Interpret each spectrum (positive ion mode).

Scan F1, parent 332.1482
very strong: 149.0599 [C9H9O2+ (piece *CCOC(=O)c1ccccc1)]
medium: 95.0855 [C7H11+],105.0338 [C7H5O+ benzoyl],122.0814,275.1644
weak: 60.0448,85.1010,109.1015,167.0237,185.2217,256.0428,278.2191
Interpretation: Likely Diethylene glycol dibenzoate, O=C(OCCOCCOC(=O)c1ccccc1)c1ccccc1 (C18H18O5, [M+NH4]+). Class: Benzene and substituted derivatives. tR 5.0 min.
Candidates for C18H18O5 [M+NH4]+, with the chance of each: 89% Diethylene glycol dibenzoate, O=C(OCCOCCOC(=O)c1ccccc1)c1ccccc1 | 11% something else

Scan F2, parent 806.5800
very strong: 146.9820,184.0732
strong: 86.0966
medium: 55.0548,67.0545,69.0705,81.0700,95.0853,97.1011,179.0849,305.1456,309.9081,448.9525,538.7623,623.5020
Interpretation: Fragments with one fitting formula: 97.1011 C7H13+, 95.0853 C7H11+, 86.0966 C5H12N+, 81.0700 C6H9+, 69.0705 C5H9+, 67.0545 C5H7+, 55.0548 C4H7+. tR 5.2 min.

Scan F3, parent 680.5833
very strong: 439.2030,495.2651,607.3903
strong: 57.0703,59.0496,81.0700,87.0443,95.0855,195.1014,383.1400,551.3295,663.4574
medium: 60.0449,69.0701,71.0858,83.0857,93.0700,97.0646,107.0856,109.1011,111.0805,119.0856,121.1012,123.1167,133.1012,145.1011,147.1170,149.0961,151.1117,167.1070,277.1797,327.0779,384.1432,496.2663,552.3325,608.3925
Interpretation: Ion formula probably C41H78NO6+. Some main peaks are unassigned, so the spectrum may be mixed. tR 5.8 min.

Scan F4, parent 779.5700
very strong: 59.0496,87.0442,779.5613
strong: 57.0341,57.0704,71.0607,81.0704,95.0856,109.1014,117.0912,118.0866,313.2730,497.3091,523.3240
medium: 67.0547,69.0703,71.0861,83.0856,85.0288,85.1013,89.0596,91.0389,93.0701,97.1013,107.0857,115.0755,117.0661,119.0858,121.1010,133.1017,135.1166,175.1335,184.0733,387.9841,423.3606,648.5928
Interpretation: Fragments with one fitting formula: 135.1166 C10H15+, 133.1017 C10H13+, 121.1010 C9H13+, 119.0858 C9H11+, 118.0866 C5H12NO2+, 117.0912 C6H13O2+, 117.0661 C4H9N2O2+, 115.0755 C6H11O2+, 109.1014 C8H13+, 107.0857 C8H11+, 97.1013 C7H13+, 95.0856 C7H11+, 93.0701 C7H9+, 91.0389 C3H7O3+, 89.0596 C4H9O2+, 87.0442 C4H7O2+, 85.1013 C6H13+, 85.0288 C4H5O2+, 83.0856 C6H11+, 81.0704 C6H9+, 71.0861 C5H11+, 71.0607 C3H7N2+, 69.0703 C5H9+, 67.0547 C5H7+, 59.0496 C3H7O+, 57.0704 C4H9+, 57.0341 C3H5O+. tR 6.0 min.

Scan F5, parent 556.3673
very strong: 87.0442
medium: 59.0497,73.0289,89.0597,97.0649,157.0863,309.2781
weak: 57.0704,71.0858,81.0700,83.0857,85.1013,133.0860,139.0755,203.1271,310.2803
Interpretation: Ranked ion formulas (unconfirmed): C30H54NO6S+ 0.66. The first would be C30H53NO6S as [M+H]+. Assuming C30H54NO6S+: assigned ions: 309.2781 C20H37O2+, 157.0863 C8H13O3+, 97.0649 C6H9O+, 87.0442 C4H7O2+, 73.0289 C3H5O2+, 59.0497 C3H7O+. tR 6.1 min.

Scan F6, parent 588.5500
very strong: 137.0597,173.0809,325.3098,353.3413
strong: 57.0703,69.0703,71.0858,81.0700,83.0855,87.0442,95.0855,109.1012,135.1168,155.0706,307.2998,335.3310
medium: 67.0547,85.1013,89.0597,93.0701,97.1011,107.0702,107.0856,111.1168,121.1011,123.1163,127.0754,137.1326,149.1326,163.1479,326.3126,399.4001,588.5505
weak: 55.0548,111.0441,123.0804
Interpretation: Fragments with one fitting formula: 163.1479 C12H19+, 155.0706 C8H11O3+, 149.1326 C11H17+, 135.1168 C10H15+, 123.1163 C9H15+, 121.1011 C9H13+, 111.1168 C8H15+, 109.1012 C8H13+, 107.0856 C8H11+, 97.1011 C7H13+, 95.0855 C7H11+, 87.0442 C4H7O2+, 85.1013 C6H13+, 83.0855 C6H11+, 81.0700 C6H9+, 71.0858 C5H11+, 69.0703 C5H9+, 67.0547 C5H7+, 57.0703 C4H9+. tR 6.4 min.

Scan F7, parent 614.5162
very strong: 87.0442 [C4H7O2+]
strong: 59.0496 [C3H7O+]
medium: 69.0702 [C5H9+],81.0700 [C6H9+],83.0856 [C6H11+],95.0857 [C7H11+],97.1013 [C7H13+],107.0857 [C8H11+],109.1013 [C8H13+],123.1167 [C9H15+],133.1012 [C10H13+],135.1167 [C10H15+],187.0968 [C9H15O4+],203.1795 [C15H23+],227.2010 [C14H27O2+],411.3986 [C30H51+]
weak: 55.0547,57.0704,67.0545,119.0855,121.1013,123.0804,137.1329,147.1167,149.1326,151.1481,161.1322,163.1486,177.1639,189.1649,191.1798,203.1286,205.1947,217.1952,219.2115,353.3420
Interpretation: Ion formula probably C39H68NO4+. tR 6.5 min.

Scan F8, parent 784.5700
very strong: 184.0734
strong: 59.0496
medium: 57.0340,86.0965,87.0442,95.0855,117.0909,124.9999
weak: 57.0703,60.0530,60.0814,69.0703,81.0700,89.0595,99.0807,109.1013,115.0755,175.1337,185.0757,224.0983,262.2528,352.2758,483.0266
Interpretation: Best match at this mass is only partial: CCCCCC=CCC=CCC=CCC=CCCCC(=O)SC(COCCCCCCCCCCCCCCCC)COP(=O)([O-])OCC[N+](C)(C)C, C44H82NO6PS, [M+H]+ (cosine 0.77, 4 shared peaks). Fragments with one fitting formula: 87.0442 C4H7O2+, 86.0965 C5H12N+, 59.0496 C3H7O+, 57.0340 C3H5O+. tR 6.7 min.

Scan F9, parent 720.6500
very strong: 59.0496 [C3H7O+],283.2629 [C18H35O2+]
strong: 87.0442 [C4H7O2+]
medium: 57.0341 [C3H5O+],57.0704 [C4H9+],71.0858 [C5H11+],85.1014 [C6H13+],89.0599,115.0754 [C6H11O2+],117.0910 [C6H13O2+],175.1328 [C9H19O3+],184.0732,284.2669
weak: 60.0530,81.0703,83.0858,95.0857,97.0650,97.1014,99.0803,133.0859,157.1224,233.1750,447.3483
Interpretation: Ion formula probably C45H86NO5+. tR 7.0 min.

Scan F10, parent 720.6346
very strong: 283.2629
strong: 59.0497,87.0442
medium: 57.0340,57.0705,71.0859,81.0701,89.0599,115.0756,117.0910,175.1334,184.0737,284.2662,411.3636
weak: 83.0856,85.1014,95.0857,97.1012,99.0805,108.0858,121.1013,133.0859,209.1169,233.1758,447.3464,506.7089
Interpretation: Ranked ion formulas (unconfirmed): C41H86NO8+ 0.87. Assuming C41H86NO8+: main product ions: 283.2629 C18H35O2+, 175.1334 C9H19O3+, 117.0910 C6H13O2+, 115.0756 C6H11O2+, 87.0442 C4H7O2+, 81.0701 C6H9+, 71.0859 C5H11+, 59.0497 C3H7O+, 57.0705 C4H9+, 57.0340 C3H5O+. tR 7.2 min.

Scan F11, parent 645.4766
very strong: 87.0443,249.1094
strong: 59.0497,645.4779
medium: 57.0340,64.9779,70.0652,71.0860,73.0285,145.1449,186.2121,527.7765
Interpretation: Fragments with one fitting formula: 87.0443 C4H7O2+, 73.0285 C3H5O2+, 71.0860 C5H11+, 70.0652 C4H8N+, 59.0497 C3H7O+, 57.0340 C3H5O+. tR 7.6 min.

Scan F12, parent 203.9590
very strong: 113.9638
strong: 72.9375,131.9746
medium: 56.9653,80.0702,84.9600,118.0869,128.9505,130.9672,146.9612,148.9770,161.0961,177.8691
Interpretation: Likely inorganic or metal-containing ion. tR 9.0 min.

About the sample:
Acquired on: Q Exactive
Run details: run type: blank; method: C18 positive ESI, Q Exactive
Project: Amerindians UrbanizationGradient
Tags: feces, urine, skin, urban
MassIVE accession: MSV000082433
